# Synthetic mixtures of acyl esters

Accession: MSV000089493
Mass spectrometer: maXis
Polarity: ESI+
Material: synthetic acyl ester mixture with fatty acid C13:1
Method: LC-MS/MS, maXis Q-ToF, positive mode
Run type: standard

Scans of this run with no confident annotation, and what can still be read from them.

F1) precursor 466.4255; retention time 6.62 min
390.3451=22
389.3385=55
371.3337=24
279.1218=17
274.2679=26
273.2565=21
272.2591=183
256.2548=17
255.2518=188
254.2478=999 = C16H32NO+
240.2326=109 = C15H30NO+
237.2211=138 = C16H29O+
237.1106=19
226.2172=38
221.1122=17
220.2137=37
219.2084=103
212.2386=38
212.2013=53 = C13H26NO+
211.1700=25
209.0773=22
198.1866=60
195.1754=52
193.1580=134 = C13H21O+
193.0805=16
184.1655=40
177.1656=42
176.1500=16
175.1469=145 = C13H19+
163.1483=54 = C12H19+
156.1382=19
155.1036=16
151.1491=28
151.1113=18
149.1312=101 = C11H17+
147.1170=20
Best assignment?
Best ion formula, uncertain: C29H56NO3+. Confidence 0.53.

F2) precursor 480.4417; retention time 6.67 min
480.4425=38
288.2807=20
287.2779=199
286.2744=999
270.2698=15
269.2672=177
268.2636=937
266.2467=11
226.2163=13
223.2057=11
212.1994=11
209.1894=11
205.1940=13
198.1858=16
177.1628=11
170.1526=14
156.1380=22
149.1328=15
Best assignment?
Best ion formula, uncertain: C30H58NO3+.

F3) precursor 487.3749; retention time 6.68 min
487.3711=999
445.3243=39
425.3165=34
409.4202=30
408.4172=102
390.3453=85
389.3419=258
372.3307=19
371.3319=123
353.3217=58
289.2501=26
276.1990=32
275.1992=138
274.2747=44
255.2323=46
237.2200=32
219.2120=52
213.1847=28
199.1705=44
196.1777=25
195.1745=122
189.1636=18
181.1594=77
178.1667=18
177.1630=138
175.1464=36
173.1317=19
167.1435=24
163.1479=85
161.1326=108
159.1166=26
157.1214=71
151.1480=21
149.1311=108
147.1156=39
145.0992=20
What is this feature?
Small ions: 173.1317 C13H17+, 163.1479 C12H19+, 161.1326 C12H17+, 159.1166 C12H15+, 151.1480 C11H19+. Formula: undetermined. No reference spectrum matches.

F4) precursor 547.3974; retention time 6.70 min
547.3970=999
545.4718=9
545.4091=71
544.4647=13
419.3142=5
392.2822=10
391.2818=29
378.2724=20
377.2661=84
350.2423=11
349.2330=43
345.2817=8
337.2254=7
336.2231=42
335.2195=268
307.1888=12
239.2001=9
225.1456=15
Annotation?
Formula candidates: C31H56NaO6+ 0.15. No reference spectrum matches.

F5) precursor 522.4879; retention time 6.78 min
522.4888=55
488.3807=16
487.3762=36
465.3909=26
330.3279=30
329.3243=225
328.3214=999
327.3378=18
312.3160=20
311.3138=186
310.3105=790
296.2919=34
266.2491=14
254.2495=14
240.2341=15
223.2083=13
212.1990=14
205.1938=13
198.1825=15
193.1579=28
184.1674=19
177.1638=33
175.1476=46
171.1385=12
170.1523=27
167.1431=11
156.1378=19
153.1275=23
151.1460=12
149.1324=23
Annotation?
Best ion formula, uncertain: C33H64NO3+. This scan alone may not settle the call.

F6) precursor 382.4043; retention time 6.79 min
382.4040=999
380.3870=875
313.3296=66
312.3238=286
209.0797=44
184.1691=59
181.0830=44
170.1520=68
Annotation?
Best ion formula, uncertain: C25H52NO+. This scan alone may not settle the call.

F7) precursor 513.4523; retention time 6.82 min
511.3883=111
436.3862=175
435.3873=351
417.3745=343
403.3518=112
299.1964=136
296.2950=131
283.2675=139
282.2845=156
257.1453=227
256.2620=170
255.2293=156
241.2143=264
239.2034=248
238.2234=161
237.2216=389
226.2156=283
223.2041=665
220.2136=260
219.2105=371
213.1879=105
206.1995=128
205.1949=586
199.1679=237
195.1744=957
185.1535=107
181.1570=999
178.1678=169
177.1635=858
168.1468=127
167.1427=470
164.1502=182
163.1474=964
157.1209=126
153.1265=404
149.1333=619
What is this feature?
Best ion formula, uncertain: C31H61O5+.

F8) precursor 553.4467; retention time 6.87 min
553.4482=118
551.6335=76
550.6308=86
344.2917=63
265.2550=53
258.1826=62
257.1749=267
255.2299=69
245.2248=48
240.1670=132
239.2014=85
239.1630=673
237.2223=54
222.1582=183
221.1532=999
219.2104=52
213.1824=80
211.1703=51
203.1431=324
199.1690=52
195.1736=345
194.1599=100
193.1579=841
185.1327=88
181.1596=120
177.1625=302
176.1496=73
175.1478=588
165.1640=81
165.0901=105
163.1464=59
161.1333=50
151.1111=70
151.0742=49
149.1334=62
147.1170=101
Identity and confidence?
Formula candidates: C33H61O6+ 0.86. If right, neutral C33H60O6, [M+H]+. If C33H61O6+: assigned ions: 257.1749 C14H25O4+, 245.2248 C18H29+, 239.1630 C14H23O3+, 221.1532 C14H21O2+, 219.2104 C16H27+, 203.1431 C14H19O+, 199.1690 C12H23O2+, 195.1736 C13H23O+, 193.1579 C13H21O+, 185.1327 C14H17+, 177.1625 C13H21+, 175.1478 C13H19+, 165.1640 C12H21+, 165.0901 C10H13O2+, 151.1111 C10H15O+, 151.0742 C9H11O2+, 147.1170 C11H15+. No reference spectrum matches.

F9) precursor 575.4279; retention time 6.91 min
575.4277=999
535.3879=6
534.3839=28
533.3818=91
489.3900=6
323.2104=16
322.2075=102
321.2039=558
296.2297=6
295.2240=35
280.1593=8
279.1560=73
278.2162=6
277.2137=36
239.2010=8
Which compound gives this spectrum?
Formula candidates: C33H60NaO6+ 0.20. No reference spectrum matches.

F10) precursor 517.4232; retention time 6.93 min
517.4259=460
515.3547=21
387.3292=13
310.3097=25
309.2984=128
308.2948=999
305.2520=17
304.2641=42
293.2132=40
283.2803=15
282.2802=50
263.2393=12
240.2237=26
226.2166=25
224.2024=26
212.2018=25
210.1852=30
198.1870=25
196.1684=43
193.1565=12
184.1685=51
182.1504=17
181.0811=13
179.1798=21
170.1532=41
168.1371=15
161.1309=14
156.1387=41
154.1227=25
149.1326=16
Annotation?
The ion is C31H58NaO4+. Another ion of the same compound would help confirm this.

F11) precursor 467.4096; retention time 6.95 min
214.1878=34
213.1846=251 = C13H25O2+
196.1775=102
195.1740=720 = C13H23O+
178.1666=162
177.1634=999 = C13H21+
171.1740=11
171.1380=23
157.1216=34
153.1629=38
153.1264=76 = C10H17O+
151.1489=22
149.1325=45 = C11H17+
Which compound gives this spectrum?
Tentatively 3-[(Z)-hexadec-9-enoyl]oxytridecanoic acid, CCCCCCC=CCCCCCCCC(=O)OC(CCCCCCCCCC)CC(=O)O or a related isomer (C29H54O4, [M+H]+). Class: Fatty Acyls. Confidence 0.53.
Ranked candidates for C29H54O4 [M+H]+: 28% 3-[(Z)-hexadec-9-enoyl]oxytridecanoic acid, CCCCCCC=CCCCCCCCC(=O)OC(CCCCCCCCCC)CC(=O)O; 21% 3-tridec-12-enoyloxyhexadecanoic acid, C=CCCCCCCCCCCC(=O)OC(CCCCCCCCCCCCC)CC(=O)O; 51% something else

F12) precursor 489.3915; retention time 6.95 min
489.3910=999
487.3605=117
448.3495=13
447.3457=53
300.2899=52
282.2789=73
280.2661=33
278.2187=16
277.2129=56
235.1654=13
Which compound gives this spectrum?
The ion is C29H54NaO4+. Another ion of the same compound would help confirm this.

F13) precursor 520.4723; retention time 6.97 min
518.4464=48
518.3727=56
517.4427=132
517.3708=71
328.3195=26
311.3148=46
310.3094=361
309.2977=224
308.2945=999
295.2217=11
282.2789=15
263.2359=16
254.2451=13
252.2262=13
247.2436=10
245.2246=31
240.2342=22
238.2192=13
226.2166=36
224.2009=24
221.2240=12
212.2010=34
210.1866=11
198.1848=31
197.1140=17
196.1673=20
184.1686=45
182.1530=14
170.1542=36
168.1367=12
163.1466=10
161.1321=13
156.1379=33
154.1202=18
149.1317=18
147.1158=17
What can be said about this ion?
Formula candidates: C33H62NO3+ 0.77. If right, neutral C33H61NO3, [M+H]+. If C33H62NO3+: fragment formulas: 310.3094 C20H40NO+, 308.2945 C20H38NO+, 184.1686 C11H22NO+. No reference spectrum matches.

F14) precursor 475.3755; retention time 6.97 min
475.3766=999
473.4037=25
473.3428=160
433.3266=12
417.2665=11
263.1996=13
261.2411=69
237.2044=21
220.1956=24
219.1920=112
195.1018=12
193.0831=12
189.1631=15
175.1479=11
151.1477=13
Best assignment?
The ion is C28H52NaO4+. This scan alone may not settle the call.

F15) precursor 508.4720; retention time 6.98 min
508.4720=119 = precursor
506.4502=17
316.3133=21
315.3087=211
314.3052=999 = C19H40NO2+
313.2910=71
312.2896=109 = C19H38NO2+
300.2910=66
298.3006=37
297.2981=185
296.2943=863 = C19H38NO+
294.2795=37
284.2874=24
283.2793=119
282.2797=648
277.2172=17
265.2543=20
258.2415=21
255.2533=16
254.2491=99
247.2402=25
244.2232=16
240.2302=131
226.2176=42
224.2039=20
219.2111=19
212.1997=37
198.1855=37
195.1776=21
191.1809=19
184.1694=33
178.1658=18
177.1631=39
156.1376=38
153.1235=15
149.1332=29
What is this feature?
Best ion formula, uncertain: C32H62NO3+. Confidence 0.53.

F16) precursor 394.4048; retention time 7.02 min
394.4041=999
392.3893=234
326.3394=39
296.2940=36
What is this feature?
The ion is C26H52NO+.
